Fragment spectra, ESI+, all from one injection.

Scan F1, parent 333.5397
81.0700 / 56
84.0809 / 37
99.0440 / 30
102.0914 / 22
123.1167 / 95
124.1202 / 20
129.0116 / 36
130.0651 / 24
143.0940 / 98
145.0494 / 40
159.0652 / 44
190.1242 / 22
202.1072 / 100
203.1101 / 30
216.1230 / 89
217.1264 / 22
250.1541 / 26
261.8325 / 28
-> Low-mass fragments fit 130.0651 C9H8N+, 123.1167 C9H15+, 84.0809 C5H10N+, 81.0700 C6H9+. Formula: undetermined. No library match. It comes off at 176 s.

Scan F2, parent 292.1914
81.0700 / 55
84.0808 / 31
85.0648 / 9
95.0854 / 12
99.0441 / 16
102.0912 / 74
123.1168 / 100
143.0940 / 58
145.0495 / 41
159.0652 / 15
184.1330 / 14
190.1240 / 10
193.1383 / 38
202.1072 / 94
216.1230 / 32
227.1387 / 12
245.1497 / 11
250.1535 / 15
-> Low-mass fragments fit 123.1168 C9H15+, 99.0441 C5H7O2+, 95.0854 C7H11+, 84.0808 C5H10N+, 81.0700 C6H9+. Formula: undetermined. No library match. It comes off at 232 s.

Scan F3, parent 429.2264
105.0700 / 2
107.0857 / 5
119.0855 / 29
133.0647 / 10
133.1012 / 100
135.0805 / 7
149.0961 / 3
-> Ion C25H33O6+, likely [M+H]+ of C25H32O6; structure open. It comes off at 284 s.
Assigned peaks: 107.0857 = C8H11+; 119.0855 = C9H11+; 133.0647 = C9H9O+; 133.1012 = C10H13+; 135.0805 = C9H11O+

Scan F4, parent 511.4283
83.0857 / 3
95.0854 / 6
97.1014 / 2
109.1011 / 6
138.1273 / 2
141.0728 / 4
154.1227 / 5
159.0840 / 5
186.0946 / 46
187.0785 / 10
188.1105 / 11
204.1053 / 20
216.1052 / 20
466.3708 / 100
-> Losses from the precursor: C2H7N to 466.3708. Tentative formulas, best first: C30H59N2O2S+, score 0.88. Assuming C30H59N2O2S+: fragment formulas: 466.3708 C28H52NO2S+, 216.1052 C10H18NO2S+, 204.1053 C9H18NO2S+, 188.1105 C9H18NOS+, 187.0785 C9H15O2S+, 186.0946 C9H16NOS+, 159.0840 C8H15OS+, 154.1227 C9H16NO+, 141.0728 C8H13S+, 109.1011 C8H13+, 95.0854 C7H11+. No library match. It comes off at 444 s.

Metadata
Organism: Homo sapiens
Mass spectrometer: Q Exactive
Study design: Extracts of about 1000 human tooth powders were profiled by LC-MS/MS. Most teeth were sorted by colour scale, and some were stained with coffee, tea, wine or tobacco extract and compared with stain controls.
Material: tooth powder
Clinical group: no disease reported
Extract: methanol-water (1:1)
Method: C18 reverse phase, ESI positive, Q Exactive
Title: phase2 1000 teeth
